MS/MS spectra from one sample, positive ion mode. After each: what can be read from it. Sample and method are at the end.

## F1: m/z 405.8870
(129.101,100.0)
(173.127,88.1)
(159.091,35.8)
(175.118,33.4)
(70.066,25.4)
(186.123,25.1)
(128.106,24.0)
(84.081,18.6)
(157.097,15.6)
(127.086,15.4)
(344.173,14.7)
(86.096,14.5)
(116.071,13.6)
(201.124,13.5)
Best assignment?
Fragments with one fitting formula: 116.071 C5H10NO2+, 86.096 C5H12N+, 84.081 C5H10N+, 70.066 C4H8N+. Often a marker: 84.081 (lysine or pipecolate immonium), 70.066 (proline immonium); isomers are possible. Elutes at 3.4 min.

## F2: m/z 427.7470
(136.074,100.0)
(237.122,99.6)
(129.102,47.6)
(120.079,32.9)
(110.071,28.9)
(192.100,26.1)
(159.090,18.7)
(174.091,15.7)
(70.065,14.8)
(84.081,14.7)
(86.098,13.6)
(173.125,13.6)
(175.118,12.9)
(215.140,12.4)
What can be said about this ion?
Fragments with one fitting formula: 84.081 C5H10N+, 70.065 C4H8N+. Elutes at 3.4 min.

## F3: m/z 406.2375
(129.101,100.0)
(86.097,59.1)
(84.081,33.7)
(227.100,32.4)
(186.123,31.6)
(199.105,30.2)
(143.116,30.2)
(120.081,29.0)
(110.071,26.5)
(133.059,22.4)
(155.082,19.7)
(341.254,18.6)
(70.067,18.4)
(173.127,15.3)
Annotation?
Fragments with one fitting formula: 86.097 C5H12N+, 84.081 C5H10N+. Often a marker: 86.097 (leucine or isoleucine immonium), 84.081 (lysine or pipecolate immonium); isomers are possible. Elutes at 3.5 min.

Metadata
Source given for the study: food metagenome
Instrument: maXis
Sample: method: C18 reverse phase UHPLC, ESI positive, Bruker maXis impact HD; extract: ethanol-water (19:1); setting: solid material, frozen; material: Mackerel_raw
Project: GFOP - Food - Beverage - Data set 1
